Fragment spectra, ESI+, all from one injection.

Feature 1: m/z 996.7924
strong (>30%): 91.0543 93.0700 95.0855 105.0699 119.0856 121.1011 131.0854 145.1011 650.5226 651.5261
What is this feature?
Tentative composition C65H104NO6+. Elutes at 4145 s.

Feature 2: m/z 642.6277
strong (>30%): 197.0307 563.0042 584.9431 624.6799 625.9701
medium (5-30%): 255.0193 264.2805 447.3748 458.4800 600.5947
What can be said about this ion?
Tentative composition C40H82NO4+. What was isolated is the M+2 isotope of that ion. Elutes at 4163 s.

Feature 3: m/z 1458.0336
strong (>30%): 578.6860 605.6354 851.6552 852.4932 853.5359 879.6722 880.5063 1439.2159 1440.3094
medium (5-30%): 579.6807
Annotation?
Tentative composition C81H151O17P2+. Another ion of the same compound would help confirm this. Some main peaks are unassigned, so the spectrum may be mixed. Elutes at 4149 s.

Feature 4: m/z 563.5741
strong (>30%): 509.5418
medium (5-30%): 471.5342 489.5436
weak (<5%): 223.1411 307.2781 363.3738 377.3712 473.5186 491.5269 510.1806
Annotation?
Tentative composition C38H75O2+. Another ion of the same compound would help confirm this. Elutes at 4138 s.

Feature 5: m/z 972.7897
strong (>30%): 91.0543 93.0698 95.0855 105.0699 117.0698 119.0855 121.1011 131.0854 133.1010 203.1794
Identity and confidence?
By mass alone: 133.1010 C10H13+, 131.0854 C10H11+, 121.1011 C9H13+, 119.0855 C9H11+, 117.0698 C9H9+, 105.0699 C8H9+, 95.0855 C7H11+, 93.0698 C7H9+, 91.0543 C7H7+. No formula scored well. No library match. Elutes at 4163 s.

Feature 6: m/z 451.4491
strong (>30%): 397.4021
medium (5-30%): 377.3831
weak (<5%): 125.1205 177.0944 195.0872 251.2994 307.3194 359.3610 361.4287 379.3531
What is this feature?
Formula candidates: C30H59O2+, score 0.31. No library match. Elutes at 4161 s.

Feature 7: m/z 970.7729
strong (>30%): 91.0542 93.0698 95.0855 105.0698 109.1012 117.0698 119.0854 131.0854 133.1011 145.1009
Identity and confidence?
Tentative composition C63H102NO6+. Elutes at 4138 s.

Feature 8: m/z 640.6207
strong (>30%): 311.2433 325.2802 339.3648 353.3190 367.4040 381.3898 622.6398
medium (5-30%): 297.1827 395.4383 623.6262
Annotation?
Tentative composition C40H82NO4+. This scan alone may not settle the call. Some main peaks are unassigned, so the spectrum may be mixed. Elutes at 4142 s.

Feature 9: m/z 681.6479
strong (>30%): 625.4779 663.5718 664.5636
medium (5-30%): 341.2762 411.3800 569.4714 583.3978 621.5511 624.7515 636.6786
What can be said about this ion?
Tentative composition C42H85N2O4+. This scan alone may not settle the call. Some main peaks are unassigned, so the spectrum may be mixed. Elutes at 4152 s.

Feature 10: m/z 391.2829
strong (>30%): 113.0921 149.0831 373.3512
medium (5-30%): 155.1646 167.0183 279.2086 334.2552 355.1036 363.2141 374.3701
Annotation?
Tentative composition C24H39O4+. This scan alone may not settle the call. Some main peaks are unassigned, so the spectrum may be mixed. Elutes at 4151 s.

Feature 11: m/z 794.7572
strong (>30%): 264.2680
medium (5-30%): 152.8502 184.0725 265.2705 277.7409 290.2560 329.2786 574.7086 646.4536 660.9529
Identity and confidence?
Tentative composition C50H100NO5+. (p = 0.78). Elutes at 4140 s.
Peak formulas, by exact mass: 184.0725: C9H12O4+•; 264.2680: C18H34N+

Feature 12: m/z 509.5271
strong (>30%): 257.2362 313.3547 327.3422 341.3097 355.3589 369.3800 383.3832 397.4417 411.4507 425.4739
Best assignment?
Tentative composition C34H69O2+. Some main peaks are unassigned, so the spectrum may be mixed. Elutes at 4139 s.

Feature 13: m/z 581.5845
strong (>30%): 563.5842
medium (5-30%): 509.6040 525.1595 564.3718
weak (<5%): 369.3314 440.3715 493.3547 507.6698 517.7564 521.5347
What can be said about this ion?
Tentative composition C38H77O3+. This scan alone may not settle the call. Some main peaks are unassigned, so the spectrum may be mixed. Elutes at 4137 s.

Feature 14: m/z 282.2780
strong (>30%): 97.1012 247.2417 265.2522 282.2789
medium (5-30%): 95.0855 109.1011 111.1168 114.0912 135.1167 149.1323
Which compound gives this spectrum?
A weak lead: FA 18:1 amide, C18H35NO, [M+H]+. (p = 0.53). Elutes at 4156 s.
Peak formulas, by exact mass: 95.0855: C7H11+ (C11H25NO lost); 97.1012: C7H13+ (C11H23NO lost); 109.1011: C8H13+ (C10H23NO lost); 111.1168: C8H15+ (C10H21NO lost); 114.0912: C6H12NO+ (C12H24 lost); 135.1167: C10H15+ (C8H21NO lost); 149.1323: C11H17+ (C7H19NO lost); 247.2417: C18H31+ (H2O + NH3 lost); 265.2522: C18H33O+ (NH3 lost); 282.2789: C18H36NO+ (precursor)

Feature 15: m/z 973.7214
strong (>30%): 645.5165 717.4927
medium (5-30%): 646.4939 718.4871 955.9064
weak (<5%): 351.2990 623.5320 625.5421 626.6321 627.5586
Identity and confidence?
Tentative composition C63H98NaO6+. This scan alone may not settle the call. Elutes at 4147 s.

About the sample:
Organism or sample type: Mus musculus
Acquired on: LTQ Orbitrap Velos
Strain: C57BL/6J
Extract: MPLEx chloroform/methanol, lipid phase
Time: 6 days
Treatment: West Nile virus E218A mutant
Method: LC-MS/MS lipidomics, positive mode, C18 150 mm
Material: brain cortex
Title: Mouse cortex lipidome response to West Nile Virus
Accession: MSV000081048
